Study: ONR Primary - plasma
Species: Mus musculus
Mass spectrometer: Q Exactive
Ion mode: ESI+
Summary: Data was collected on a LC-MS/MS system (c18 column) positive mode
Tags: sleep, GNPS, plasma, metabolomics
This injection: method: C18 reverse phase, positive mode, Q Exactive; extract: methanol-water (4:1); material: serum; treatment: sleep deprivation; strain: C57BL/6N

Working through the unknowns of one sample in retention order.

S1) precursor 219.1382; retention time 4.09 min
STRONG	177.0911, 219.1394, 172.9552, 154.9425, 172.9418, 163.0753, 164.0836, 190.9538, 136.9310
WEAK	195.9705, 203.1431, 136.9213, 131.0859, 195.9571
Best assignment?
Ion formula probably C14H19O2+.

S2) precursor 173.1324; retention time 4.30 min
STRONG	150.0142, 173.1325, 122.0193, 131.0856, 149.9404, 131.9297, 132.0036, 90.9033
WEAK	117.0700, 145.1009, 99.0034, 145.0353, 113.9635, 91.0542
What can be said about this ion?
Ion formula probably C13H17+. Much of the strong signal is not assigned to this ion.

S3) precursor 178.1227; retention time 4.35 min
STRONG	178.1226 [C11H16NO+ precursor]
WEAK	155.9748, 122.0600 [C7H8NO+], 119.0492 [C8H7O+], 88.0216, 140.9516, 91.0542 [C7H7+], 102.9483, 161.1324, 58.0656 [C3H8N+], 81.0700 [C6H9+], 95.0854 [C7H11+], 121.1012 [C9H13+], 119.0857 [C9H11+]
Annotation?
Ion C11H16NO+, likely [M+H]+ of C11H15NO; structure open. (p = 0.79).
Structure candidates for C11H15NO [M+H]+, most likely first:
  6-amino-3,3-dimethyl-3a,4-dihydro-2H-inden-1-one, CC1(C)CC(=O)C2=CC(N)=CCC21 (0.07)
  N-tert-Butylbenzamide, CC(C)(C)NC(=O)c1ccccc1 (0.04)
  none of these (0.89)

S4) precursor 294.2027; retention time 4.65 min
STRONG	294.2035 [C15H29NNaO3+ precursor]
WEAK	81.0700 [C6H9+], 95.0853 [C7H11+], 109.1010 [C8H13+], 71.0493 [C4H7O+], 93.0698 [C7H9+], 121.1009 [C9H13+], 147.1167 [C11H15+], 123.1170 [C9H15+], 277.2155, 85.0649 [C5H9O+], 67.0545 [C5H7+], 84.9597, 57.0702 [C4H9+]
What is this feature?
Ion formula probably C15H29NNaO3+. This ion alone may not settle the call. (p = 0.54)

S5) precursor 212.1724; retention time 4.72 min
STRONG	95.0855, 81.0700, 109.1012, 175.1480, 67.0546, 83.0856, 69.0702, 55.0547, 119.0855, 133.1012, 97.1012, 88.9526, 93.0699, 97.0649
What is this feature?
Tentatively the lipid FA 13:1;O (C13H24O3, [M+H-H2O]+). What was isolated is the M+1 isotope of that ion. (p = 0.69)

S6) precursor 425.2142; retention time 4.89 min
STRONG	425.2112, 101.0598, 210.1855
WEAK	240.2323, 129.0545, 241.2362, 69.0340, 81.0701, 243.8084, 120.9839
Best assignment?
By mass alone: 129.0545 C6H9O3+, 101.0598 C5H9O2+, 81.0701 C6H9+, 69.0340 C4H5O+. No formula scored well. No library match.

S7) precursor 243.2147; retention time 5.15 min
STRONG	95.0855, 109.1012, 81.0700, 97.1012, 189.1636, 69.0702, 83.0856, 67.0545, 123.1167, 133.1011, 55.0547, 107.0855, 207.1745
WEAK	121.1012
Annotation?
By mass alone: 97.1012 C7H13+, 83.0856 C6H11+, 69.0702 C5H9+, 55.0547 C4H7+. Tentative formulas, best first: C15H31S+ (score 0.24, explains 79%). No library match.

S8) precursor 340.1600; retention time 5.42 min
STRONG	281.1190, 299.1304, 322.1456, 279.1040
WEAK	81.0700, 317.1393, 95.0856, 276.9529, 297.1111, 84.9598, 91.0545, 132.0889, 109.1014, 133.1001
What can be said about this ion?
By mass alone: 109.1014 C8H13+, 95.0856 C7H11+, 91.0545 C7H7+, 81.0700 C6H9+. No formula scored well. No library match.

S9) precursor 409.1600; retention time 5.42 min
STRONG	69.0338 [C4H5O+], 409.1609 [C22H26NaO6+ precursor], 83.0492 [C5H7O+], 129.0547 [C6H9O3+], 81.0336 [C5H5O+], 111.0441 [C6H7O2+], 81.0700 [C6H9+]
WEAK	95.0855 [C7H11+], 391.2278, 345.0501, 263.2364, 67.0547 [C5H7+], 121.1007 [C9H13+], 245.2260
Annotation?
Ion formula probably C22H26NaO6+. This scan alone may not settle the call. (p = 0.56)

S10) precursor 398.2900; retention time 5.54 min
STRONG	119.0854 [C9H11+], 120.0888
WEAK	379.3142, 297.2059 [C17H29O4+], 279.1941, 95.0853 [C7H11+], 380.3143, 261.1835, 81.0699 [C6H9+], 109.1009 [C8H13+], 69.0702 [C5H9+], 129.0553, 265.1009, 107.0852
Identity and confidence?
Ion formula probably C22H40NO5+. (p = 0.88)

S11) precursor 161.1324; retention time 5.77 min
STRONG	161.1322 [C12H17+ precursor], 119.9568, 119.0855 [C9H11+], 105.0698 [C8H9+], 133.1013 [C10H13+], 78.9307, 91.0542 [C7H7+], 137.9676
WEAK	60.9581, 138.0345, 84.9597, 133.0645, 81.0699 [C6H9+], 105.0332
Best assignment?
Ion formula C12H17+; adduct and structure open. Possibly formed in the source. (p = 0.96)

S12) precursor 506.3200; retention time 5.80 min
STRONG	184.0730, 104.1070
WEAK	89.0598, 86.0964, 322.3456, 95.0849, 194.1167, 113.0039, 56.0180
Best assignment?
By mass alone: 104.1070 C5H14NO+, 95.0849 C7H11+, 89.0598 C4H9O2+, 86.0964 C5H12N+. Often a marker: 104.1070 (choline), 89.0598 (polyethylene glycol unit); isomers are possible. No formula scored well. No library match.

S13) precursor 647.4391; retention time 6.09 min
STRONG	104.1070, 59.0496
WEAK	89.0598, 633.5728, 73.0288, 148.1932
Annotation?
By mass alone: 104.1070 C5H14NO+, 89.0598 C4H9O2+, 73.0288 C3H5O2+, 59.0496 C3H7O+. Often a marker: 104.1070 (choline); isomers are possible. No formula scored well. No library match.

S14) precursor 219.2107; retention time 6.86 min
STRONG	179.1143, 219.2101 [C16H27+ precursor], 121.1011 [C9H13+]
WEAK	93.0700 [C7H9+], 149.1323 [C11H17+], 135.1167 [C10H15+], 107.0855 [C8H11+], 81.0700 [C6H9+], 95.0854 [C7H11+], 163.1483 [C12H19+], 201.1629, 79.0544 [C6H7+], 109.1012 [C8H13+], 155.9332
What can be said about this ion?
Ion formula probably C16H27+. (p = 0.90)

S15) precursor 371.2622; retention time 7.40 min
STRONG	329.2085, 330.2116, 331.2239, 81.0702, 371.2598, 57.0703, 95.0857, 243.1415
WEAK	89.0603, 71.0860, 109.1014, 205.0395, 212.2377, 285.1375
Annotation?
By mass alone: 109.1014 C8H13+, 95.0857 C7H11+, 89.0603 C4H9O2+, 81.0702 C6H9+, 71.0860 C5H11+, 57.0703 C4H9+. Often a marker: 89.0603 (polyethylene glycol unit); isomers are possible. No formula scored well. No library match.

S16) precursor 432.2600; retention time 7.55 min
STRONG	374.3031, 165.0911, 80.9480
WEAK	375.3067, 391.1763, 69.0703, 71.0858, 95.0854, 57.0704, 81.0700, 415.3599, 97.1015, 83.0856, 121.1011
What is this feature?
By mass alone: 71.0858 C5H11+, 69.0703 C5H9+. No formula scored well. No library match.

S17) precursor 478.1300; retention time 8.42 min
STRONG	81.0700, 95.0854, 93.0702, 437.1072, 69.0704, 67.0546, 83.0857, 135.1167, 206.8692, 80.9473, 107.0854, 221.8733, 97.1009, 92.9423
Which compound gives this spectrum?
By mass alone: 135.1167 C10H15+, 107.0854 C8H11+, 97.1009 C7H13+, 95.0854 C7H11+, 93.0702 C7H9+, 83.0857 C6H11+, 81.0700 C6H9+, 69.0704 C5H9+, 67.0546 C5H7+. Tentative formulas, best first: C17H24N3O13+ (score 0.19, explains 71%). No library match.

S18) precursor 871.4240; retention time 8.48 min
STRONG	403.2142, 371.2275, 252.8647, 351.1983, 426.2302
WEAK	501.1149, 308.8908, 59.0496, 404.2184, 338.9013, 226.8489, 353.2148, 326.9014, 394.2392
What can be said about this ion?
By mass alone: 59.0496 C3H7O+. No formula scored well. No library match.

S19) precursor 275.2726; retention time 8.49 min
STRONG	275.2746 [C20H35+ precursor], 135.1165 [C10H15+]
WEAK	121.1011 [C9H13+], 93.0701 [C7H9+], 192.9795, 149.1315 [C11H17+], 81.0699 [C6H9+], 107.0848 [C8H11+], 109.1012 [C8H13+], 88.0757, 95.0855 [C7H11+], 223.8110, 164.9850, 102.0913
Which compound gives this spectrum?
Ion formula probably C20H35+. (p = 0.76)

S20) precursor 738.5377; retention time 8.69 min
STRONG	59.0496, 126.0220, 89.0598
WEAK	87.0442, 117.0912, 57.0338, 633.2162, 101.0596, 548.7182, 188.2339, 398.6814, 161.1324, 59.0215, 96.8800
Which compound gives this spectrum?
By mass alone: 161.1324 C12H17+, 117.0912 C6H13O2+, 101.0596 C5H9O2+, 89.0598 C4H9O2+, 87.0442 C4H7O2+, 59.0496 C3H7O+, 57.0338 C3H5O+. Often a marker: 89.0598 (polyethylene glycol unit); isomers are possible. No formula scored well. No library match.

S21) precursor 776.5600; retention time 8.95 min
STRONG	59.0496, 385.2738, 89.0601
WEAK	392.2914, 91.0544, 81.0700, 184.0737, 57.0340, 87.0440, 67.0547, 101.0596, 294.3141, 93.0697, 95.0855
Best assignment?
By mass alone: 101.0596 C5H9O2+, 95.0855 C7H11+, 93.0697 C7H9+, 91.0544 C7H7+, 89.0601 C4H9O2+, 87.0440 C4H7O2+, 81.0700 C6H9+, 67.0547 C5H7+, 59.0496 C3H7O+, 57.0340 C3H5O+. Often a marker: 89.0601 (polyethylene glycol unit); isomers are possible. No formula scored well. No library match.

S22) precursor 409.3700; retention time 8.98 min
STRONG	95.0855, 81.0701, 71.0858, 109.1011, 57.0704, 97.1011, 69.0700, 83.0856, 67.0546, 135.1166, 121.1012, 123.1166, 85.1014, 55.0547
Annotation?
By mass alone: 135.1166 C10H15+, 123.1166 C9H15+, 121.1012 C9H13+, 109.1011 C8H13+, 97.1011 C7H13+, 95.0855 C7H11+, 85.1014 C6H13+, 83.0856 C6H11+, 81.0701 C6H9+, 71.0858 C5H11+, 69.0700 C5H9+, 67.0546 C5H7+, 57.0704 C4H9+, 55.0547 C4H7+. No formula scored well. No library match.

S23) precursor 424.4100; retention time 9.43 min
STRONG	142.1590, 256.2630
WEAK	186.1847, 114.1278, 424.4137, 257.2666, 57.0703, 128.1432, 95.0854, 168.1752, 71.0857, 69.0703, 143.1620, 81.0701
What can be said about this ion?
By mass alone: 142.1590 C9H20N+, 114.1278 C7H16N+. No formula scored well. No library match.

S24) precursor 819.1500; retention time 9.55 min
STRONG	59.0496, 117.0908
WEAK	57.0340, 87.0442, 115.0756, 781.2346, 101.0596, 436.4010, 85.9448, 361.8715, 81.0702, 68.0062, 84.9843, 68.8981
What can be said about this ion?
By mass alone: 117.0908 C6H13O2+, 115.0756 C6H11O2+, 101.0596 C5H9O2+, 87.0442 C4H7O2+, 59.0496 C3H7O+, 57.0340 C3H5O+. No formula scored well. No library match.

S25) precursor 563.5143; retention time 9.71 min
STRONG	226.1801 [C13H24NO2+], 180.1745 [C12H22N+], 243.2068 [C13H27N2O2+]
WEAK	163.1485 [C12H19+], 81.0700 [C6H9+], 227.1833, 95.0855 [C7H11+], 181.1591 [C12H21O+], 208.1696 [C13H22NO+], 83.0856 [C6H11+], 121.1008, 107.0855, 67.0548, 115.9641
What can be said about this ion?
Ion formula probably C35H67N2O3+. (p = 0.65).
Structure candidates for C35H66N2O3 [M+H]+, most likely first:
  CCCCCCCCC=CCCCCCCCCCCCC(=O)NC(=O)CCCCCCCCCCCC(N)=O (in silico) (0.18)
  none of these (0.82)

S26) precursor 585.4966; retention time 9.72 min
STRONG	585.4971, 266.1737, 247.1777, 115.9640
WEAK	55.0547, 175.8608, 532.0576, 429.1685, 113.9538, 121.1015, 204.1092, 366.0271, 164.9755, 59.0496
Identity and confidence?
By mass alone: 121.1015 C9H13+, 59.0496 C3H7O+, 55.0547 C4H7+. No formula scored well. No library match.

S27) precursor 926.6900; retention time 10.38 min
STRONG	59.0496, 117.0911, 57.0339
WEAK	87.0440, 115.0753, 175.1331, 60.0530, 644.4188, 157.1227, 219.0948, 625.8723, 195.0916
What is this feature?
By mass alone: 117.0911 C6H13O2+, 115.0753 C6H11O2+, 87.0440 C4H7O2+, 59.0496 C3H7O+, 57.0339 C3H5O+. No formula scored well. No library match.

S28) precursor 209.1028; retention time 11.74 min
STRONG	117.9594, 167.0921 [C7H11N4O+], 166.0973 [C8H12N3O+], 150.0658 [C7H8N3O+], 135.9700
WEAK	150.1023 [C8H12N3+], 209.1047 [C9H13N4O2+ precursor], 158.9860, 125.0821 [C5H9N4+], 126.0661 [C5H8N3O+], 149.0708 [C8H9N2O+], 167.0807 [C8H11N2O2+], 168.0758 [C7H10N3O2+], 192.1133
Annotation?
Ion formula C9H13N4O2+; adduct and structure open. (p = 0.99).
Structure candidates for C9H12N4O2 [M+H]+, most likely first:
  N-(2-acetamido-6-methylpyrimidin-4-yl)acetamide, CC(=O)Nc1cc(C)nc(NC(C)=O)n1 (0.10)
  none of these (0.90)
